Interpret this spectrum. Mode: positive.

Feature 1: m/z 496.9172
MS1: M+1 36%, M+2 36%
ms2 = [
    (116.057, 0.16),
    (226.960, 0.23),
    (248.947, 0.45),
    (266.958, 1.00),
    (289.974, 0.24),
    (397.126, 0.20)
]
Likely inorganic or metal-containing ion. A better scan would help confirm this. Estimated probability 0.78. Retention 975 s. Energy setting: 35.

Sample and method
Instrument: Q Exactive
Material: marine particulate matter on filter
Latitude and longitude as deposited: 48.15 N, 123.01 W
Setting: Puget Sound seawater, 8 m depth, summer
Time: 12 hours
Method: HILIC positive mode DDA
Treatment: 13C7,15N-labelled homarine
Dose: 90 nM
Dataset: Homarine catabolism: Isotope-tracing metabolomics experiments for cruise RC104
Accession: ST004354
